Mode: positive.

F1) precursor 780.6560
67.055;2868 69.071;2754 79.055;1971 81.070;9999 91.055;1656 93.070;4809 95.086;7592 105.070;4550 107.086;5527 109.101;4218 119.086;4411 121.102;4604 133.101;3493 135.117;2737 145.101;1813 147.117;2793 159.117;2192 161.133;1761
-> Fragments with one fitting formula: 161.133 C12H17+, 159.117 C12H15+, 147.117 C11H15+, 145.101 C11H13+, 135.117 C10H15+, 133.101 C10H13+, 119.086 C9H11+, 109.101 C8H13+, 107.086 C8H11+, 105.070 C8H9+, 95.086 C7H11+, 93.070 C7H9+, 91.055 C7H7+, 81.070 C6H9+, 79.055 C6H7+, 69.071 C5H9+. Formula: undetermined. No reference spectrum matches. Eluted at 9.2 min.

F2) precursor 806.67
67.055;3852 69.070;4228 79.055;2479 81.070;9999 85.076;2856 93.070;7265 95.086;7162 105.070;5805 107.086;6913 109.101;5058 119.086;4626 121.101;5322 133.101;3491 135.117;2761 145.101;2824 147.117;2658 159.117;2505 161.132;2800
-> Fragments with one fitting formula: 161.132 C12H17+, 159.117 C12H15+, 147.117 C11H15+, 145.101 C11H13+, 135.117 C10H15+, 133.101 C10H13+, 119.086 C9H11+, 109.101 C8H13+, 107.086 C8H11+, 105.070 C8H9+, 95.086 C7H11+, 93.070 C7H9+, 85.076 C4H9N2+, 81.070 C6H9+, 79.055 C6H7+, 69.070 C5H9+, 67.055 C5H7+. Formula: undetermined. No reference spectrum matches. Eluted at 9.2 min.

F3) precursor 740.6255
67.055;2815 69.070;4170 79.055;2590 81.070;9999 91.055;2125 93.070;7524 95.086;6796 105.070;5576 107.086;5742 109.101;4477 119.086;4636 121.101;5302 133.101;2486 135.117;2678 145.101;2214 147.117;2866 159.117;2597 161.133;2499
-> Fragments with one fitting formula: 161.133 C12H17+, 159.117 C12H15+, 147.117 C11H15+, 145.101 C11H13+, 135.117 C10H15+, 133.101 C10H13+, 119.086 C9H11+, 109.101 C8H13+, 107.086 C8H11+, 105.070 C8H9+, 95.086 C7H11+, 93.070 C7H9+, 91.055 C7H7+, 81.070 C6H9+, 79.055 C6H7+, 69.070 C5H9+. Formula: undetermined. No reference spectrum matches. Eluted at 8.8 min.

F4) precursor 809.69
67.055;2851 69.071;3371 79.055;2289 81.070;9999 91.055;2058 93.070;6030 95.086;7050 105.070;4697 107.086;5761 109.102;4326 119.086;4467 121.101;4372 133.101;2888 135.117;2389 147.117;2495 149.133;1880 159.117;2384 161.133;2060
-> Fragments with one fitting formula: 161.133 C12H17+, 159.117 C12H15+, 149.133 C11H17+, 147.117 C11H15+, 135.117 C10H15+, 133.101 C10H13+, 119.086 C9H11+, 109.102 C8H13+, 107.086 C8H11+, 105.070 C8H9+, 95.086 C7H11+, 93.070 C7H9+, 91.055 C7H7+, 81.070 C6H9+, 79.055 C6H7+. Formula: undetermined. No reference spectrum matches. Eluted at 9.1 min.

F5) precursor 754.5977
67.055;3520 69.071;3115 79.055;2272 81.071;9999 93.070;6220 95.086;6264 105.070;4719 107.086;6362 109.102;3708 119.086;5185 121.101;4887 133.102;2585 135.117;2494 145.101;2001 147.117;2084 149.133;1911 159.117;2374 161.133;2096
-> Fragments with one fitting formula: 161.133 C12H17+, 159.117 C12H15+, 149.133 C11H17+, 147.117 C11H15+, 145.101 C11H13+, 135.117 C10H15+, 133.102 C10H13+, 119.086 C9H11+, 109.102 C8H13+, 107.086 C8H11+, 105.070 C8H9+, 95.086 C7H11+, 93.070 C7H9+, 81.071 C6H9+, 79.055 C6H7+. Formula: undetermined. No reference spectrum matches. Eluted at 8.9 min.

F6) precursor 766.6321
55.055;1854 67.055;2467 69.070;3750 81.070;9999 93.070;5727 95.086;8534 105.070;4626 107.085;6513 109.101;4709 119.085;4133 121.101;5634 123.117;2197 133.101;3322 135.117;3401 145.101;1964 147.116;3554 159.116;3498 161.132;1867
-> Fragments with one fitting formula: 135.117 C10H15+, 133.101 C10H13+, 123.117 C9H15+, 119.085 C9H11+, 109.101 C8H13+, 107.085 C8H11+, 105.070 C8H9+, 95.086 C7H11+, 93.070 C7H9+, 81.070 C6H9+, 69.070 C5H9+, 67.055 C5H7+, 55.055 C4H7+. Formula: undetermined. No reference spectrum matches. Eluted at 9.0 min.

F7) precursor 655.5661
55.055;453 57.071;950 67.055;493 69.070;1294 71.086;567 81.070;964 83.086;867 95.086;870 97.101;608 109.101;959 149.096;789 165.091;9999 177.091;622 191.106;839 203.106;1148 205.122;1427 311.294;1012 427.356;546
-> Fragments with one fitting formula: 149.096 C10H13O+, 109.101 C8H13+, 97.101 C7H13+, 95.086 C7H11+, 83.086 C6H11+, 81.070 C6H9+, 71.086 C5H11+, 69.070 C5H9+, 57.071 C4H9+. Formula: undetermined. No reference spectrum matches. Eluted at 8.8 min.

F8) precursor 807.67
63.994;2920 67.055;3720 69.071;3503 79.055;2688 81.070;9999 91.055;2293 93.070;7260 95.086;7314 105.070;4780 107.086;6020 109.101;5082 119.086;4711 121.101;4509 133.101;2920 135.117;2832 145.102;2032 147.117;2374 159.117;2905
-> Fragments with one fitting formula: 159.117 C12H15+, 147.117 C11H15+, 145.102 C11H13+, 135.117 C10H15+, 133.101 C10H13+, 119.086 C9H11+, 109.101 C8H13+, 107.086 C8H11+, 105.070 C8H9+, 95.086 C7H11+, 93.070 C7H9+, 91.055 C7H7+, 81.070 C6H9+, 79.055 C6H7+, 69.071 C5H9+. Formula: undetermined. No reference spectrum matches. Eluted at 9.1 min.

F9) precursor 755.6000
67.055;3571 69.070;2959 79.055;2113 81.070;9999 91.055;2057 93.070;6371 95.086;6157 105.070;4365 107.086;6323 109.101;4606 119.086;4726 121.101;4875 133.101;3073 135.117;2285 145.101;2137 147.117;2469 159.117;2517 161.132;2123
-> Fragments with one fitting formula: 161.132 C12H17+, 159.117 C12H15+, 147.117 C11H15+, 145.101 C11H13+, 135.117 C10H15+, 133.101 C10H13+, 119.086 C9H11+, 109.101 C8H13+, 107.086 C8H11+, 105.070 C8H9+, 95.086 C7H11+, 93.070 C7H9+, 91.055 C7H7+, 81.070 C6H9+, 79.055 C6H7+, 69.070 C5H9+. Formula: undetermined. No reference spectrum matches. Eluted at 8.9 min.

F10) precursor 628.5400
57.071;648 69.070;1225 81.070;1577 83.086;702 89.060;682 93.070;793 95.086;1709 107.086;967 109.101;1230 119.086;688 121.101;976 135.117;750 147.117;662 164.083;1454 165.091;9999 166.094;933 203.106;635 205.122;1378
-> Fragments with one fitting formula: 147.117 C11H15+, 135.117 C10H15+, 119.086 C9H11+, 109.101 C8H13+, 107.086 C8H11+, 95.086 C7H11+, 93.070 C7H9+, 89.060 C4H9O2+, 83.086 C6H11+, 81.070 C6H9+, 69.070 C5H9+. Formula: undetermined. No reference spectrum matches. Eluted at 8.5 min.

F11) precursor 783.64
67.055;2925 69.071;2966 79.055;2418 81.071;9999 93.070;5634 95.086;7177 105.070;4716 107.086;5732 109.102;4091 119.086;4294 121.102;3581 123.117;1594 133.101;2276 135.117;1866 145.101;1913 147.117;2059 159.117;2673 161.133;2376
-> Fragments with one fitting formula: 161.133 C12H17+, 159.117 C12H15+, 147.117 C11H15+, 145.101 C11H13+, 135.117 C10H15+, 133.101 C10H13+, 123.117 C9H15+, 119.086 C9H11+, 109.102 C8H13+, 107.086 C8H11+, 105.070 C8H9+, 95.086 C7H11+, 93.070 C7H9+, 81.071 C6H9+, 69.071 C5H9+. Formula: undetermined. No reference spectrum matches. Eluted at 8.9 min.

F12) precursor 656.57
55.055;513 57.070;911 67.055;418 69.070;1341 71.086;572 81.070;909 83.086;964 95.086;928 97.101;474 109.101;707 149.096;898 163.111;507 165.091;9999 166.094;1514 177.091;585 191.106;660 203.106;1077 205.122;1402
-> Fragments with one fitting formula: 149.096 C10H13O+, 109.101 C8H13+, 95.086 C7H11+, 83.086 C6H11+, 81.070 C6H9+, 71.086 C5H11+, 69.070 C5H9+, 57.070 C4H9+. Formula: undetermined. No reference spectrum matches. Eluted at 8.8 min.

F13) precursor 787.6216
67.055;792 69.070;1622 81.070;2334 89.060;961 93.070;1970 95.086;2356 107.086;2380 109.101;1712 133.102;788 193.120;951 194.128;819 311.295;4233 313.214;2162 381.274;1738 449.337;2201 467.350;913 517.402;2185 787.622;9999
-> Fragments with one fitting formula: 133.102 C10H13+, 109.101 C8H13+, 107.086 C8H11+, 95.086 C7H11+, 93.070 C7H9+, 89.060 C4H9O2+, 81.070 C6H9+, 69.070 C5H9+, 67.055 C5H7+. Formula: undetermined. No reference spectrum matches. Eluted at 8.8 min.

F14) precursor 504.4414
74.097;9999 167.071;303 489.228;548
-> Fragments with one fitting formula: 74.097 C4H12N+. Formula: undetermined. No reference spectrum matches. Eluted at 9.4 min.

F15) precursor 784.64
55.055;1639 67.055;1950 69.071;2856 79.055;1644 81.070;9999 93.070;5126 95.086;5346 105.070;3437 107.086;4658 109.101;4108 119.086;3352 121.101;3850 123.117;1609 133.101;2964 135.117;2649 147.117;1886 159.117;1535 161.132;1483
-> Fragments with one fitting formula: 161.132 C12H17+, 159.117 C12H15+, 147.117 C11H15+, 135.117 C10H15+, 133.101 C10H13+, 123.117 C9H15+, 119.086 C9H11+, 109.101 C8H13+, 107.086 C8H11+, 105.070 C8H9+, 95.086 C7H11+, 93.070 C7H9+, 81.070 C6H9+, 79.055 C6H7+, 67.055 C5H7+, 55.055 C4H7+. Formula: undetermined. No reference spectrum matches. Eluted at 9.0 min.

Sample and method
Source: Euphorbiaceae
MS platform: Q-Exactive Plus
Study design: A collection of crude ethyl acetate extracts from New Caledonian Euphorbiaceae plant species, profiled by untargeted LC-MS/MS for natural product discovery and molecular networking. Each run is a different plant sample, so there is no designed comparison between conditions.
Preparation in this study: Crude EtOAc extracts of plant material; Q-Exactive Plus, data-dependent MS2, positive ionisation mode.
Sample metadata: method: Q-Exactive Plus, ddMS2, positive mode; extract: ethyl acetate; setting: New Caledonia; material: plant crude extract
Dataset: New Caledonian Euphorbiaceae part1
Accession: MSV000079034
